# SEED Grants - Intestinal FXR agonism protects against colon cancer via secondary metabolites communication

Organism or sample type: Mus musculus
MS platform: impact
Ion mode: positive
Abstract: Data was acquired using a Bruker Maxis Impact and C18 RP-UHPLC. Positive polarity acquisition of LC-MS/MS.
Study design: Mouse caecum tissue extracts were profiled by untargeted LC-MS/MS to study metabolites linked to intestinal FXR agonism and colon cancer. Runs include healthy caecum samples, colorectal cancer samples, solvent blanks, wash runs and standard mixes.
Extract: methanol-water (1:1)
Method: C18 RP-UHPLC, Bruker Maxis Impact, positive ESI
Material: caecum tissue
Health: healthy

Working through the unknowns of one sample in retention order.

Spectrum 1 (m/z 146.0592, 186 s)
(89.0382 9) <C7H5+ (C2H3NO lost)>, (90.0426 7), (91.0547 68) <C7H7+ (C2HNO lost)>, (92.0582 6), (117.0568 100) <C8H7N+•>, (117.0874 4), (118.0645 75) <C8H8N+ (CO lost)>, (119.0676 9)
Best ion formula, uncertain: C9H8NO+. This scan alone may not settle the call.

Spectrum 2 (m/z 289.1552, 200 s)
(98.0968 24) <C6H12N+>, (130.0654 100) <C9H8N+>, (131.0497 7), (131.0687 22), (144.0813 20), (153.0136 10), (157.0738 12), (161.0720 6), (162.0817 12), (164.1192 6), (169.0737 37) <C8H11NO3+•>, (170.0872 7), (171.0433 6) <C11H7O2+>, (171.0952 7), (175.0868 6) <C10H11N2O+>, (182.0540 6), (183.0504 8), (184.1105 7) <C13H14N+>, (186.1279 79) <C13H16N+>, (187.1284 6), (196.1067 12), (225.1380 24) <C15H17N2+ (CH2O2 + H2O lost)>, (226.1387 8), (241.0481 8), (243.1512 12), (244.1540 6), (271.1552 11), (287.0568 18)
C16H21N2O3+; most likely C16H20N2O3 as [M+H]+. No structure assigned. This scan alone may not settle the call.
Candidates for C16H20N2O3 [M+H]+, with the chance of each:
- 2-[(2-indol-1-ylacetyl)amino]-4-methylpentanoic acid, CC(C)CC(NC(=O)Cn1ccc2ccccc21)C(=O)O (13%)
- Indole-3-acetyl-L-leucine, CC(C)CC(NC(=O)Cc1c[nH]c2ccccc12)C(=O)O (4%)
- 2-(3-indol-1-ylpropanoylamino)-3-methylbutanoic acid, CC(C)C(NC(=O)CCn1ccc2ccccc21)C(=O)O (3%)
- N-(2-methylbutanoyl)-tryptophan, CCC(C)C(=O)NC(Cc1c[nH]c2ccccc12)C(=O)O (3%)
- none of these (77%)

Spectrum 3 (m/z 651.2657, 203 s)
(243.1112 4), (261.1223 12) <C14H17N2O3+>, (303.1332 52) <C16H19N2O4+>, (304.1366 7), (319.1279 5) <C16H19N2O5+>, (320.1361 3), (321.1443 100) <C16H21N2O5+>, (322.1469 20)
Best ion formula, uncertain: C33H39N4O10+.

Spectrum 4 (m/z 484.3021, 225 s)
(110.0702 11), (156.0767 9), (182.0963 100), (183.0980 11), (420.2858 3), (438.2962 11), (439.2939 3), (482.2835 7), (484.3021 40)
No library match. Formula: undetermined. Precursor loses CH2O2 to 438.2962. By mass alone: 110.0702 C5H8N3+.

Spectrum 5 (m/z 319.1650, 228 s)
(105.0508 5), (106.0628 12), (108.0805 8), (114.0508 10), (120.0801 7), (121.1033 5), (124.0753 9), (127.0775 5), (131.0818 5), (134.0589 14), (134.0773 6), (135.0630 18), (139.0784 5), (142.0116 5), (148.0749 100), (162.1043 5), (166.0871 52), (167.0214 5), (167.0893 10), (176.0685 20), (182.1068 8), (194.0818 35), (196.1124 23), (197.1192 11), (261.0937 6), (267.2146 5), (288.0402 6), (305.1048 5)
C17H23N2O4+; most likely C17H22N2O4 as [M+H]+. No structure assigned.

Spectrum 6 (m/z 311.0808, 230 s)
(92.0492 12) <C6H6N+ (piece *c1ccc(N)cc1)>, (108.0437 43) <C6H6NO+>, (127.0503 5) <C5H7N2O2+>, (141.0539 6) <C7H9O3+>, (154.0607 15) <C6H8N3O2+ (piece *Nc1cc(OC)nc(OC)n1)>, (155.0672 6), (156.0106 25) <C6H6NO2S+ (piece *S(=O)(=O)c1ccc(N)cc1)>, (156.0766 100) <C6H10N3O2+ (piece *Nc1cc(OC)nc(OC)n1)>, (157.0799 6), (173.0580 18) <C9H7N3O+•>, (196.1125 3), (218.0231 7) <C6H8N3O4S+ (piece *S(=O)(=O)Nc1cc(OC)nc(OC)n1)>, (230.0796 8), (245.1025 14) <C12H13N4O2+ (H2O2S lost)>, (311.0806 11) <C12H15N4O4S+ (precursor)>
Likely Sulfadimethoxine, COc1cc(NS(=O)(=O)c2ccc(N)cc2)nc(OC)n1 (C12H14N4O4S, [M+H]+). Class: Benzene and substituted derivatives.
Candidates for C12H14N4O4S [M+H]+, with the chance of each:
- Sulfadimethoxine, COc1cc(NS(=O)(=O)c2ccc(N)cc2)nc(OC)n1 (78%)
- sulphamoprine, COc1cc(OC)nc(NS(=O)(=O)c2ccc(N)cc2)n1 (9%)
- Sulfadoxine, COc1ncnc(NS(=O)(=O)c2ccc(N)cc2)c1OC (5%)
- none of these (8%)

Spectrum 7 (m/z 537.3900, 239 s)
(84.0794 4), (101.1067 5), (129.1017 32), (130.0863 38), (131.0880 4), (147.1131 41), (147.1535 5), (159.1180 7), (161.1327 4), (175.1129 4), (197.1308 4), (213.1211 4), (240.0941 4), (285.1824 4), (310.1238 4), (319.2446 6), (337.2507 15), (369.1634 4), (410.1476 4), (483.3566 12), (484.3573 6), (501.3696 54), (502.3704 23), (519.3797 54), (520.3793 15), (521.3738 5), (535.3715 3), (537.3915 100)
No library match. Formula: undetermined. Precursor loses H2O to 519.3797, 3 H2O to 483.3566. By mass alone: 130.0863 C6H12NO2+, 129.1017 C6H13N2O+, 101.1067 C5H13N2+.

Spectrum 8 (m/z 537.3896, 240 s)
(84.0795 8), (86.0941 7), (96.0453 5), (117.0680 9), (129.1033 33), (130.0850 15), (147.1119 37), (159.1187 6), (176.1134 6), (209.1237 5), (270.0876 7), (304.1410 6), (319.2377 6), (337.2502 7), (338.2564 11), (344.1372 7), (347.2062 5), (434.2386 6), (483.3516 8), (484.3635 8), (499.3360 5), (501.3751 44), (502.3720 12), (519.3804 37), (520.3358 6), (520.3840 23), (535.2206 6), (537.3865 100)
The ion is C30H53N2O6+. This scan alone may not settle the call.

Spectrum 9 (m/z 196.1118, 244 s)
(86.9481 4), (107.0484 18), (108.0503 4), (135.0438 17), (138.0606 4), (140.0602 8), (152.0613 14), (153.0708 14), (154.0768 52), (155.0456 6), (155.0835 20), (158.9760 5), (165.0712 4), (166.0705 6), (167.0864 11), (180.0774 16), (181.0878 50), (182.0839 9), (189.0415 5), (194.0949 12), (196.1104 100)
Best ion formula, uncertain: C14H14N+. The call may need more than this one scan.

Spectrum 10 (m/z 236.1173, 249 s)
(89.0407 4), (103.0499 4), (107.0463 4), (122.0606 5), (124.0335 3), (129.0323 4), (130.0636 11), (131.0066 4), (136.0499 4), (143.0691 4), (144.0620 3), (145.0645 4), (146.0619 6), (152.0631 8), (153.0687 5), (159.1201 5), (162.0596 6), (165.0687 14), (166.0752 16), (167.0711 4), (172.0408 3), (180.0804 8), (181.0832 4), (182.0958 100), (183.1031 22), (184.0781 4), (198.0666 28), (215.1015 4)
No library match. Candidate ion formulas, none certain: C15H14N3+ 0.32.

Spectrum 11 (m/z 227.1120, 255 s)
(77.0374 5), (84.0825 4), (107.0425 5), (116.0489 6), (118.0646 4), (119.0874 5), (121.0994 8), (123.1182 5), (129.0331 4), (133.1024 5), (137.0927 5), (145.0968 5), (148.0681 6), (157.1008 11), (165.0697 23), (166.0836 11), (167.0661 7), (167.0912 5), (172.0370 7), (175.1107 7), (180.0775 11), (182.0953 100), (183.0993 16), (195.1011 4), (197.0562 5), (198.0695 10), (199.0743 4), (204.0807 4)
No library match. Formula: undetermined. By mass alone: 145.0968 C6H13N2O2+.

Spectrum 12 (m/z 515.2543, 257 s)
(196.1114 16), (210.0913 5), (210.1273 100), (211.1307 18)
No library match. Candidate ion formulas, none certain: C26H40N2NaO5S+ 0.12.

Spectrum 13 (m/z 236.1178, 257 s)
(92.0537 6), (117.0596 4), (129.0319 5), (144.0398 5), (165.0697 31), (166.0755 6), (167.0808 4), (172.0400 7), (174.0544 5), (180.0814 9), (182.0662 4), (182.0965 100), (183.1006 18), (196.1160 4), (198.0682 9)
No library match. Candidate ion formulas, none certain: C15H14N3+ 0.67. Top candidate: [M+H]+ of C15H13N3. Assuming C15H14N3+: fragment formulas: 182.0965 C13H12N+, 165.0697 C13H9+.

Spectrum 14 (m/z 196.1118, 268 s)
(107.0479 9), (115.0532 3) <C9H7+ (C5H7N lost)>, (116.0536 3), (128.0611 3), (135.0424 7), (136.0461 3), (138.1046 3), (141.0722 3), (144.0434 10), (152.0692 7), (153.0681 9), (154.0777 49) <C12H10+•>, (154.1682 3), (155.0851 8) <C12H11+ (C2H3N lost)>, (165.0682 14), (165.0954 2), (166.0712 2), (167.0836 5), (168.0895 4), (173.9937 2), (174.9908 3), (180.0798 31) <C13H10N+ (CH4 lost)>, (181.0890 57) <C13H11N+•>, (182.0903 9), (193.0912 2), (194.0936 16), (194.1240 3), (196.1119 100) <C14H14N+ (precursor)>
Best ion formula, uncertain: C14H14N+. The call may need more than this one scan.

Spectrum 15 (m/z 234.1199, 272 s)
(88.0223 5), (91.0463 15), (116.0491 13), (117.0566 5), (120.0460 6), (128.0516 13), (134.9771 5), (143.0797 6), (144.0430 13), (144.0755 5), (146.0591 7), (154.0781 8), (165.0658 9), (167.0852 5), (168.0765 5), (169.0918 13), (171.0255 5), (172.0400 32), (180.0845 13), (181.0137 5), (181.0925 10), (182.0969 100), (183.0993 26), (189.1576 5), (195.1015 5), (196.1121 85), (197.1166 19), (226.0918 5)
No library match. Formula: undetermined. By mass alone: 144.0755 C5H10N3O2+.

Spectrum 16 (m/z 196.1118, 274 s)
(107.0497 3), (135.0438 3), (139.0503 2), (152.0616 5), (153.0678 13), (154.0770 68) <C12H10+•>, (155.0809 12), (165.0703 10) <C13H9+ (CH5N lost)>, (166.0711 5), (167.0814 5), (170.0912 2), (180.0797 31) <C13H10N+ (CH4 lost)>, (181.0877 58) <C13H11N+•>, (182.0913 9), (194.0964 8), (196.1113 100) <C14H14N+ (precursor)>
Best ion formula, uncertain: C14H14N+. The call may need more than this one scan.

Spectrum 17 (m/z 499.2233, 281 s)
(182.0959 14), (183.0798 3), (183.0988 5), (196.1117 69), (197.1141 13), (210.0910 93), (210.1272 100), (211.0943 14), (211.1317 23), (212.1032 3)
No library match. Candidate ion formulas, none certain: C25H36N2NaO5S+ 0.10.

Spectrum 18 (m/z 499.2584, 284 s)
(196.1115 44) <C14H14N+>, (197.1149 6), (210.0911 8) <C14H12NO+>, (210.1272 100) <C15H16N+>, (211.1307 16), (499.2578 18) <C31H35N2O4+ (precursor)>
C31H35N2O4+; most likely C31H34N2O4 as [M+H]+. No structure assigned.
Candidates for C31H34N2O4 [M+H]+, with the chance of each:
- CN(C)c1ccc(-c2ccc(CN(C(=O)C3CCCCC3)c3cccc(C=CC(=O)OO)c3)cc2)cc1 (in silico) (11%)
- COC(=O)C=Cc1cccc(N(Cc2ccc(-c3ccc(N(C)C)cc3)cc2)C(=O)C2CCOCC2)c1 (7%)
- none of these (82%)

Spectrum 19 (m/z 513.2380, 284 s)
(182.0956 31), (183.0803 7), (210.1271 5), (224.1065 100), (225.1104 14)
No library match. Candidate ion formulas, none certain: C31H33N2O5+ 0.54. Top candidate: [M+H]+ of C31H32N2O5. Assuming C31H33N2O5+: main product ions: 224.1065 C15H14NO+, 210.1271 C15H16N+, 183.0803 C13H11O+, 182.0956 C13H12N+.
